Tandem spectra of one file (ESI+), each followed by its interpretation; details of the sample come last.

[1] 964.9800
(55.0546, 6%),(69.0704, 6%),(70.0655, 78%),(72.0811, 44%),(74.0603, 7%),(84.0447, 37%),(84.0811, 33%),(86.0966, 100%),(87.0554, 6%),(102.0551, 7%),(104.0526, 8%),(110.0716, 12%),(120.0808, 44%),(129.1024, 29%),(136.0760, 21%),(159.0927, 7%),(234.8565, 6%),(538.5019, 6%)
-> Low-mass fragments fit 136.0760 C8H10NO+, 129.1024 C6H13N2O+, 120.0808 C8H10N+, 110.0716 C5H8N3+, 102.0551 C4H8NO2+, 87.0554 C3H7N2O+, 86.0966 C5H12N+, 84.0811 C5H10N+, 84.0447 C4H6NO+, 74.0603 C3H8NO+, 72.0811 C4H10N+, 70.0655 C4H8N+, 69.0704 C5H9+, 55.0546 C4H7+. Often a marker: 136.0760 (tyrosine immonium), 120.0808 (phenylalanine immonium), 86.0966 (leucine or isoleucine immonium); isomers are possible. No formula scored well. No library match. Observed at 5.2 min.

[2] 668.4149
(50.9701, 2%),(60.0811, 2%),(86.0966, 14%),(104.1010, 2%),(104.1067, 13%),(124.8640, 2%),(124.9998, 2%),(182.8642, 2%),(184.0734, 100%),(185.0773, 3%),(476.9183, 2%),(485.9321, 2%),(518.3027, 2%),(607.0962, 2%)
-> A weak lead: PC 24:1;O3, C32H62NO11P, [M+H]+. This ion alone may not settle the call. Estimated probability 0.53. Observed at 6.2 min.
Peak formulas, by exact mass: 86.0966 C5H12N+; 104.1067 C5H14NO+; 184.0734 C5H15NO4P+

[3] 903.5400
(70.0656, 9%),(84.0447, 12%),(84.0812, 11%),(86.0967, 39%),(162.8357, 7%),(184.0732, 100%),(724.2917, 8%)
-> Low-mass fragments fit 86.0967 C5H12N+, 84.0812 C5H10N+, 84.0447 C4H6NO+, 70.0656 C4H8N+. No formula scored well. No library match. Observed at 6.7 min.

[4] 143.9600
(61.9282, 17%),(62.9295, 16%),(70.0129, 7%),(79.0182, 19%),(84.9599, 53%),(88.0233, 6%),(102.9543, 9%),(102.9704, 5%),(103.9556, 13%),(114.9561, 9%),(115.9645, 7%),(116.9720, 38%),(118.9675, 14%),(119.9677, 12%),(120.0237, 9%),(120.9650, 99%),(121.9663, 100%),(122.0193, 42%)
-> Reads as inorganic or metal-containing ion. Estimated probability 0.80. Observed at 6.8 min.

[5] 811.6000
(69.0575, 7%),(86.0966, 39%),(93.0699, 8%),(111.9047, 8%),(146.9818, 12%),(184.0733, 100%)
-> Low-mass fragments fit 93.0699 C7H9+, 86.0966 C5H12N+. No formula scored well. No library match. Observed at 7.2 min.

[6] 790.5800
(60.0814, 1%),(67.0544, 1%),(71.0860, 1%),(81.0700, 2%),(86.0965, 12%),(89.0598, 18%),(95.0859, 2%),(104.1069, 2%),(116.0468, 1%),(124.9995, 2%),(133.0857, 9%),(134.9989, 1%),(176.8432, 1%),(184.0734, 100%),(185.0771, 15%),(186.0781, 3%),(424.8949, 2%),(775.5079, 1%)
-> Low-mass fragments fit 133.0857 C6H13O3+, 89.0598 C4H9O2+, 86.0965 C5H12N+. Often a marker: 89.0598 (polyethylene glycol unit); isomers are possible. No formula scored well. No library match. Observed at 7.3 min.

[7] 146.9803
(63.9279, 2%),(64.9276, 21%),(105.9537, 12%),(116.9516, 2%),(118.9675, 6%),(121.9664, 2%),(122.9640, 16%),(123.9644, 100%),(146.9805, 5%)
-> Reads as inorganic or metal-containing ion. Estimated probability 0.80. Observed at 7.6 min.

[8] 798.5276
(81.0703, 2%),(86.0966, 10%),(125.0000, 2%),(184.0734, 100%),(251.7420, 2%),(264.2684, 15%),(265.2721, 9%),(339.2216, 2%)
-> Ion formula probably C43H77NO10P+. This scan alone may not settle the call. Estimated probability 0.86. Observed at 7.9 min.
Peak formulas, by exact mass: 86.0966 C5H12N+; 184.0734 C5H15NO4P+; 264.2684 C18H34N+

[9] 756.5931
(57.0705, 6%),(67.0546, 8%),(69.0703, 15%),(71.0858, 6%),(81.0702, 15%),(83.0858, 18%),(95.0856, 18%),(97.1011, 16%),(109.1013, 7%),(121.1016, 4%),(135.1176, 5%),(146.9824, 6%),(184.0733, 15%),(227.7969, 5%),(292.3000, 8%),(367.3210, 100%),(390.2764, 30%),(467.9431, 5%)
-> Ion formula probably C43H83NO7P+. This scan alone may not settle the call. Estimated probability 0.73. Observed at 8.2 min.
Peak formulas, by exact mass: 57.0705 C4H9+; 67.0546 C5H7+; 69.0703 C5H9+; 71.0858 C5H11+; 81.0702 C6H9+; 83.0858 C6H11+; 95.0856 C7H11+; 97.1011 C7H13+; 109.1013 C8H13+; 121.1016 C9H13+; 135.1176 C10H15+; 184.0733 C5H15NO4P+; 292.3000 C20H38N+; 367.3210 C23H43O3+; 390.2764 C20H41NO4P+

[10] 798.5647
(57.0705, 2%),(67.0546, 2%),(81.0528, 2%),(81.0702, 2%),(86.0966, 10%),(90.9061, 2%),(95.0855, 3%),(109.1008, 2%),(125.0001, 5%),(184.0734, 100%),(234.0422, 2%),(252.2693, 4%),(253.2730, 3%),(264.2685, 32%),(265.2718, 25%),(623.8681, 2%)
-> Ion formula probably C44H81NO9P+. The call may need more than this one scan. Estimated probability 0.52. Observed at 8.5 min.
Peak formulas, by exact mass: 86.0966 C5H12N+; 125.0001 C2H6O4P+; 184.0734 C5H15NO4P+; 264.2685 C18H34N+

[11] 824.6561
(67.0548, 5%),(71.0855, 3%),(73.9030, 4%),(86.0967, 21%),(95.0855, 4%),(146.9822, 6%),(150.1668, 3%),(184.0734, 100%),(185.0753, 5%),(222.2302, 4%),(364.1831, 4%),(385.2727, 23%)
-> Likely the lipid PC O-40:4 (C48H90NO7P, [M+H]+). Estimated probability 0.89. Observed at 8.7 min.
Peak formulas, by exact mass: 67.0548 C5H7+; 86.0967 C5H12N+; 95.0855 C7H11+; 184.0734 C5H15NO4P+

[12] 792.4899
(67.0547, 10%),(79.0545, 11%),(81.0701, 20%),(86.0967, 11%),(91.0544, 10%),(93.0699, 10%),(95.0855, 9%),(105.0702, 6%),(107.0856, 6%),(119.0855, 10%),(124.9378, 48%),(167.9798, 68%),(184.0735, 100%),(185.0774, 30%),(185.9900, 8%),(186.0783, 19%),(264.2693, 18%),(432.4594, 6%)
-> Low-mass fragments fit 119.0855 C9H11+, 107.0856 C8H11+, 105.0702 C8H9+, 95.0855 C7H11+, 93.0699 C7H9+, 91.0544 C7H7+, 86.0967 C5H12N+, 81.0701 C6H9+, 79.0545 C6H7+, 67.0547 C5H7+. No formula scored well. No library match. Observed at 9.1 min.

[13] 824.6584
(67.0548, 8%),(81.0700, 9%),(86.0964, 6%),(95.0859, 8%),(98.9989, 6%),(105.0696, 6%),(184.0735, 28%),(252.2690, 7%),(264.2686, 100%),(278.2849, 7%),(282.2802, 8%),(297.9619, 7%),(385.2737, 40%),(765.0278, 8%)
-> A weak lead: HexCer 40:0;O3, C46H91NO9, [M+Na]+. This ion alone may not settle the call. Estimated probability 0.50. Observed at 9.2 min.
Peak formulas, by exact mass: 67.0548 C5H7+; 81.0700 C6H9+; 86.0964 C5H12N+; 95.0859 C7H11+; 105.0696 C8H9+; 252.2690 C17H34N+; 264.2686 C18H34N+; 278.2849 C19H36N+; 282.2802 C18H36NO+; 385.2737 C25H37O3+

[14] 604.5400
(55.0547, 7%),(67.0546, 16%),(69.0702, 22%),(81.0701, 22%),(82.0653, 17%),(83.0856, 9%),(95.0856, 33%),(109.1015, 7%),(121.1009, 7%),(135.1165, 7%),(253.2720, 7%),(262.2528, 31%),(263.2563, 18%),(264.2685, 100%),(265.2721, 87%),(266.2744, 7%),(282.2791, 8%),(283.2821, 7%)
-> Low-mass fragments fit 135.1165 C10H15+, 121.1009 C9H13+, 109.1015 C8H13+, 95.0856 C7H11+, 83.0856 C6H11+, 82.0653 C5H8N+, 81.0701 C6H9+, 69.0702 C5H9+, 67.0546 C5H7+, 55.0547 C4H7+. No formula scored well. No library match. Observed at 9.6 min.

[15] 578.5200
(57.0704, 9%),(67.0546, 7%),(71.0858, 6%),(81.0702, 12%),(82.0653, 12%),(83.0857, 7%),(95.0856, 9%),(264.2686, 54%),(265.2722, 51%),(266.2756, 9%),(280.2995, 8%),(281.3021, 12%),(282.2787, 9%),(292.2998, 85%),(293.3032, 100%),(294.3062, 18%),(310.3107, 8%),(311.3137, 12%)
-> Low-mass fragments fit 95.0856 C7H11+, 83.0857 C6H11+, 82.0653 C5H8N+, 81.0702 C6H9+, 71.0858 C5H11+, 67.0546 C5H7+, 57.0704 C4H9+. No formula scored well. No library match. Observed at 9.6 min.

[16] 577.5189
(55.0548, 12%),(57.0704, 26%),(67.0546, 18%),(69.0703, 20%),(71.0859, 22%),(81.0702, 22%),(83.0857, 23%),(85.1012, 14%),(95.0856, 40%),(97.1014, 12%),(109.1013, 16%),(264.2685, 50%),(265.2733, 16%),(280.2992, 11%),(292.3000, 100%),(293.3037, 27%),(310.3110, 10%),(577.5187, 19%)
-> The ion is C37H69O4+. Estimated probability 1.00. Observed at 9.7 min.
Peak formulas, by exact mass: 55.0548 C4H7+; 57.0704 C4H9+; 67.0546 C5H7+; 69.0703 C5H9+; 71.0859 C5H11+; 81.0702 C6H9+; 83.0857 C6H11+; 85.1012 C6H13+; 95.0856 C7H11+; 97.1014 C7H13+; 109.1013 C8H13+; 577.5187 C37H69O4+ precursor

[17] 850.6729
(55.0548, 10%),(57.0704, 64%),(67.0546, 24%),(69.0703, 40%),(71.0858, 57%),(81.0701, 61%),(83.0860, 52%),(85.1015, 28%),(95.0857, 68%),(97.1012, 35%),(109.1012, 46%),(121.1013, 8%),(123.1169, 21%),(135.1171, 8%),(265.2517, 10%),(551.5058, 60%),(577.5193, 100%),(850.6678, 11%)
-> Likely the lipid HexCer 42:1;O3 (C48H93NO9, [M+Na]+). This ion alone may not settle the call. Estimated probability 0.80. Observed at 10.1 min.
Peak formulas, by exact mass: 55.0548 C4H7+; 57.0704 C4H9+; 67.0546 C5H7+; 69.0703 C5H9+; 71.0858 C5H11+; 81.0701 C6H9+; 83.0860 C6H11+; 85.1015 C6H13+; 95.0857 C7H11+; 97.1012 C7H13+; 109.1012 C8H13+; 121.1013 C9H13+; 123.1169 C9H15+; 135.1171 C10H15+; 551.5058 C35H67O4+; 850.6678 C48H93NNaO9+ precursor

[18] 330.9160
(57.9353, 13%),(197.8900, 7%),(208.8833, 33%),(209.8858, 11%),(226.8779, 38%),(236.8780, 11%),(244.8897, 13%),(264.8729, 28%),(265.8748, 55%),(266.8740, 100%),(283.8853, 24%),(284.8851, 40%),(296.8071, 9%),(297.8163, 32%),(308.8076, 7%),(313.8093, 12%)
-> Reads as inorganic or metal-containing ion. Estimated probability 0.65. Observed at 12.1 min.

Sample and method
Source: Mus musculus
Mass spectrometer: Q Exactive
Preparation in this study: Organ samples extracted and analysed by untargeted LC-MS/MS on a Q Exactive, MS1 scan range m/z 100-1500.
Sex: female
Material: heart
Title: ABX 3D Mouse Plates 22-28
